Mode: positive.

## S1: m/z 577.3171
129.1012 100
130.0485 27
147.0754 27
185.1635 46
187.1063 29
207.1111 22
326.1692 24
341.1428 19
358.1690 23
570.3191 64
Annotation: Low-mass fragments fit 147.0754 C5H11N2O3+. Observed at 300 s.

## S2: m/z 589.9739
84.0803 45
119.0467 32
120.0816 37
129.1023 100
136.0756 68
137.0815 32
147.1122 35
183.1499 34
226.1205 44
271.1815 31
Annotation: Low-mass fragments fit 147.1122 C6H15N2O2+, 120.0816 C8H10N+, 84.0803 C5H10N+. Possible markers: 120.0816 (phenylalanine immonium), 84.0803 (lysine or pipecolate immonium). Observed at 297 s.

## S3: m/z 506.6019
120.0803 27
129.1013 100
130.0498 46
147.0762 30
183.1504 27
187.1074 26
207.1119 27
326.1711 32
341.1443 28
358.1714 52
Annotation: Low-mass fragments fit 130.0498 C5H8NO3+. Observed at 292 s.

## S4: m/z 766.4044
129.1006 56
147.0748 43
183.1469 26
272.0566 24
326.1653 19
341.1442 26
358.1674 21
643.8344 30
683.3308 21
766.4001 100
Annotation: Unknown. Observed at 300 s.

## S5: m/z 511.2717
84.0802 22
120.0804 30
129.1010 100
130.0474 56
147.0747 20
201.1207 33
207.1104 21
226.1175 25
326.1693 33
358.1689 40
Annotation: Low-mass fragments fit 120.0804 C8H10N+, 84.0802 C5H10N+. Possible markers: 120.0804 (phenylalanine immonium), 84.0802 (lysine or pipecolate immonium). Observed at 299 s.

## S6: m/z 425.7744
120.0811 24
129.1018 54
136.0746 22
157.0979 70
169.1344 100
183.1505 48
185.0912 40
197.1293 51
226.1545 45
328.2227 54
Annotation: Low-mass fragments fit 169.1344 C9H17N2O+, 120.0811 C8H10N+. Possible markers: 120.0811 (phenylalanine immonium). Observed at 296 s.

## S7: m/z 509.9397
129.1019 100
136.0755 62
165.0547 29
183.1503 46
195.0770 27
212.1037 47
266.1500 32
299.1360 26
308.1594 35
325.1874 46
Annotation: No confident match or formula. Observed at 282 s.

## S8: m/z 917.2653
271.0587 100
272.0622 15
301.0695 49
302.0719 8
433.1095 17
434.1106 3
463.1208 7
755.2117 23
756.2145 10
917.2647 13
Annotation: Ion formula probably C39H49O25+. Observed at 302 s.
Annotated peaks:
  271.0587 C15H11O5+
  301.0695 C16H13O6+
  433.1095 C28H17O5+
  917.2647 C39H49O25+ precursor

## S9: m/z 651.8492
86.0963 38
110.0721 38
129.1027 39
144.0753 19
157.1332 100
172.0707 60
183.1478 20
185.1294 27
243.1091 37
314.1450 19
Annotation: Low-mass fragments fit 172.0707 C6H10N3O3+, 86.0963 C5H12N+. Observed at 298 s.

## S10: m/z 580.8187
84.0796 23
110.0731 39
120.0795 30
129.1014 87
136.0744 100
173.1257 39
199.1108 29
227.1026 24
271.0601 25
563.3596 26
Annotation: Low-mass fragments fit 84.0796 C5H10N+. Possible markers: 84.0796 (lysine or pipecolate immonium). Observed at 295 s.

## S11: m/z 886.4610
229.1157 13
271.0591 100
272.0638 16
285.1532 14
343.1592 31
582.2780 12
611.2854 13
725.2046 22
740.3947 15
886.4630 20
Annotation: No confident match or formula. Observed at 284 s.

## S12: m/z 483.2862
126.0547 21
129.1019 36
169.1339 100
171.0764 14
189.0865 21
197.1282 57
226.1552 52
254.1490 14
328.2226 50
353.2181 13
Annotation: Unknown. Observed at 289 s.

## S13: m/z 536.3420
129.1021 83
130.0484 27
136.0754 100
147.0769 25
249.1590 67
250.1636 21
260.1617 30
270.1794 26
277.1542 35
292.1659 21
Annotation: C27H46N5O6+; most likely C27H45N5O6 as [M+H]+. No structure assigned. Observed at 285 s.
Annotated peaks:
  136.0754 C8H10NO+
  147.0769 C5H11N2O3+
  249.1590 C14H21N2O2+
  260.1617 C11H22N3O4+
  277.1542 C15H21N2O3+
  292.1659 C15H22N3O3+

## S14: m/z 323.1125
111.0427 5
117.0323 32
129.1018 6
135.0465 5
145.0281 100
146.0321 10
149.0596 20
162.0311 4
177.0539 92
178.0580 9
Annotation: [M+H-H2O]+ of C16H20O8; a weak lead is COc1cc(C=CC(=O)OC2C(C)OC(O)C(O)C2O)ccc1O or something close to it. Observed at 285 s.
Annotated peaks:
  117.0323 C8H5O+
  145.0281 C9H5O2+ (loss of C7H14O5)
  149.0596 C9H9O2+ (loss of C7H10O5)
  177.0539 C10H9O3+ (loss of C6H10O4)
Candidates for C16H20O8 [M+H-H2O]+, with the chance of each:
  COc1cc(C=CC(=O)OC2C(C)OC(O)C(O)C2O)ccc1O (0.40)
  COc1cc(C=CC(=O)OC2C(O)C(C)OC(O)C2O)ccc1O (0.06)
  COc1cc(C=CC(=O)OC2C(O)OC(C)C(O)C2O)ccc1O (0.06)
  none of these (0.48)

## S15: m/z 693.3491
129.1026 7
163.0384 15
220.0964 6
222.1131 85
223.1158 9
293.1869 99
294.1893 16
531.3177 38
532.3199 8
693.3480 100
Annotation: [M+H]+ of C37H48N4O9, probably O=C(C=Cc1ccc(O)c(O)c1)NCCCN(CCCCNCCCNC(=O)CCc1ccc(O)c(O)c1)C(=O)CCc1ccc(O)c(O)c1. Observed at 298 s.
Annotated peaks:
  163.0384 C9H7O3+ caffeoyl acylium
  220.0964 C12H14NO3+
  222.1131 C12H16NO3+
  293.1869 C16H25N2O3+ (*CCCCNCCCNC(=O)CCc1ccc(O)c(O)c1)
  531.3177 C28H43N4O6+ (loss of C9H6O3)
  693.3480 C37H49N4O9+ precursor
Candidates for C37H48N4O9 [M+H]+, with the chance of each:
  O=C(C=Cc1ccc(O)c(O)c1)NCCCN(CCCCNCCCNC(=O)CCc1ccc(O)c(O)c1)C(=O)CCc1ccc(O)c(O)c1 (0.73)
  none of these (0.27)

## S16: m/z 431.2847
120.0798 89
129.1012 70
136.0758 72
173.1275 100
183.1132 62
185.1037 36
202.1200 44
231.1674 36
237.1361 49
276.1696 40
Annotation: C20H39N4O6+; most likely C20H38N4O6 as [M+H]+. No structure assigned. A better scan would help confirm this. Observed at 284 s.
Annotated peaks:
  120.0798 C8H10N+
  136.0758 C8H10NO+
  173.1275 C8H17N2O2+
  183.1132 C9H15N2O2+
  185.1037 C7H13N4O2+

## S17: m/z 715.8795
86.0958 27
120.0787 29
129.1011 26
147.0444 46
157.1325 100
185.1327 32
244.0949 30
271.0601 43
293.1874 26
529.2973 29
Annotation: Low-mass fragments fit 86.0958 C5H12N+. Possible markers: 86.0958 (leucine or isoleucine immonium). Observed at 298 s.

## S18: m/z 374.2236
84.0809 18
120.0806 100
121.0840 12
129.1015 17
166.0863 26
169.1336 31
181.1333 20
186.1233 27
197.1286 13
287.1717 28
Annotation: Low-mass fragments fit 120.0806 C8H10N+, 84.0809 C5H10N+. Possible markers: 120.0806 (phenylalanine immonium), 84.0809 (lysine or pipecolate immonium). Observed at 287 s.

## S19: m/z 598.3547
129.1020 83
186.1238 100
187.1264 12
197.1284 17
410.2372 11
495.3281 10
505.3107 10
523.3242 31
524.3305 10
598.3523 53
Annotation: C27H48N7O8+; most likely C27H47N7O8 as [M+H]+. No structure assigned. Observed at 283 s.
Annotated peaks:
  186.1238 C8H16N3O2+
  197.1284 C10H17N2O2+
  495.3281 C24H43N6O5+ (loss of C3H5NO3)
  523.3242 C25H43N6O6+ (loss of C2H5NO2)
  598.3523 C27H48N7O8+ precursor

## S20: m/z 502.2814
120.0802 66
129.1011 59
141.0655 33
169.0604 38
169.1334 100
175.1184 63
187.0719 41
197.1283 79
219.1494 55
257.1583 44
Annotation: Ion formula probably C28H40NO7+. The call may need more than this one scan. Much of the strong signal is not assigned to this ion. Observed at 291 s.

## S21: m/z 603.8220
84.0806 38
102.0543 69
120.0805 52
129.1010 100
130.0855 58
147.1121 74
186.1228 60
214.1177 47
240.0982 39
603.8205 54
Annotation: Low-mass fragments fit 147.1121 C6H15N2O2+, 120.0805 C8H10N+, 102.0543 C4H8NO2+, 84.0806 C5H10N+. Possible markers: 120.0805 (phenylalanine immonium), 84.0806 (lysine or pipecolate immonium). Observed at 288 s.

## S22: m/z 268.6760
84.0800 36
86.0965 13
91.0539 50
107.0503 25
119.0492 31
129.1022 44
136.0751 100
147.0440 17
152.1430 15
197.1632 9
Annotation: No confident match or formula. Observed at 285 s.

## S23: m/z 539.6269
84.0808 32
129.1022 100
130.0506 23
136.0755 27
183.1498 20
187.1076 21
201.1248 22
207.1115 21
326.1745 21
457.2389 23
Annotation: Low-mass fragments fit 130.0506 C5H8NO3+, 84.0808 C5H10N+. Possible markers: 84.0808 (lysine or pipecolate immonium). Observed at 296 s.

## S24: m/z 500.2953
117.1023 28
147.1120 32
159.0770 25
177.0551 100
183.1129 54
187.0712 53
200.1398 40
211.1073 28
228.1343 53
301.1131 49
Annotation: Low-mass fragments fit 147.1120 C6H15N2O2+, 117.1023 C5H13N2O+. Observed at 286 s.

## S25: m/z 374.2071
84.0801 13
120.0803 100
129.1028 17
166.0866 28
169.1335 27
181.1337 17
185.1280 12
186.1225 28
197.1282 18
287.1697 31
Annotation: Low-mass fragments fit 84.0801 C5H10N+. Observed at 286 s.

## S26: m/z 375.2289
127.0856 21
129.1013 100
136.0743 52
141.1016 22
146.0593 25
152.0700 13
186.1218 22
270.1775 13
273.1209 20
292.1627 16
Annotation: No confident match or formula. Observed at 299 s.

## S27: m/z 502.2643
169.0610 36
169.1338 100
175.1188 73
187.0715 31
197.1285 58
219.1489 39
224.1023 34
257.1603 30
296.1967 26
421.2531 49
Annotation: No annotation. Observed at 290 s.

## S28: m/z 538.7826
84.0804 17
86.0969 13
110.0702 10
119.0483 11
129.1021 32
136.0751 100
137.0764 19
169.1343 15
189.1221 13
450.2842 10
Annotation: Low-mass fragments fit 86.0969 C5H12N+, 84.0804 C5H10N+. Possible markers: 84.0804 (lysine or pipecolate immonium). Observed at 292 s.

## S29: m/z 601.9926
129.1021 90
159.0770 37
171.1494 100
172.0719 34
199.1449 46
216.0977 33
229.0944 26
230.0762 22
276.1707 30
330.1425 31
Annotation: No confident match or formula. Observed at 296 s.

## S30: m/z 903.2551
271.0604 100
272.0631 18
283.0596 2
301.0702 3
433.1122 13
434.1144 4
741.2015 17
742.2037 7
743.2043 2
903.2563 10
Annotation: C42H47O22+; most likely C42H47O22 as [M]+. No structure assigned. Observed at 288 s.
Annotated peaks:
  271.0604 C15H11O5+
  433.1122 C21H21O10+
  741.2015 C36H37O17+ (loss of C6H10O5)
  903.2563 C42H47O22+ precursor
Candidates, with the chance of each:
  O=C(C=Cc1ccc(O)cc1)OCC1OC(Oc2cc3c(OC4OC(CO)C(O)C(O)C4O)cc(=O)cc-3oc2-c2ccc(O)cc2)C(OC2OC(CO)C(O)C(O)C2O)C(O)C1O as [M+H]+ (0.05)
  O=C(C=Cc1ccc(O)cc1)OCC1OC(OC2C(Oc3cc4c(OC5OC(CO)C(O)C(O)C5O)cc(O)cc4[o+]c3-c3ccc(O)cc3)OC(CO)C(O)C2O)C(O)C(O)C1O as [M]+ (0.05)
  none of these (0.90)

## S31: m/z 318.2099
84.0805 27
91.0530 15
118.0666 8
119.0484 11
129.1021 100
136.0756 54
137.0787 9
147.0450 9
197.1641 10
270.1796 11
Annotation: Low-mass fragments fit 84.0805 C5H10N+. Possible markers: 84.0805 (lysine or pipecolate immonium). Observed at 293 s.

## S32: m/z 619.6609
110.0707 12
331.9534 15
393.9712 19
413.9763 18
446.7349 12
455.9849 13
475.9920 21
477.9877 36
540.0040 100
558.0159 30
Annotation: Likely inorganic or metal-containing ion. Observed at 282 s.

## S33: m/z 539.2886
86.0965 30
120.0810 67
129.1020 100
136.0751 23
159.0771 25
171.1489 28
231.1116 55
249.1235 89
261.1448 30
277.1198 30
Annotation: Low-mass fragments fit 120.0810 C8H10N+, 86.0965 C5H12N+. Possible markers: 120.0810 (phenylalanine immonium), 86.0965 (leucine or isoleucine immonium). Observed at 283 s.

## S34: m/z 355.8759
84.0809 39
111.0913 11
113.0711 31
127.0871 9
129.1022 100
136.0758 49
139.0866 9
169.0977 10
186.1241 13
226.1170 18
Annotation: Low-mass fragments fit 113.0711 C5H9N2O+, 111.0913 C6H11N2+, 84.0809 C5H10N+. Possible markers: 84.0809 (lysine or pipecolate immonium). Observed at 297 s.

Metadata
Sample origin: Solanum tuberosum
MS platform: maXis Impact
Sample: material: potato tuber; flesh color: Red; method: C18 reversed-phase, positive polarity, maXis Impact; treatment: Steamed; strain: Mountain Rose
Data set: Potato Metabolites - C18-LC-MS/MS - Positive Polarity
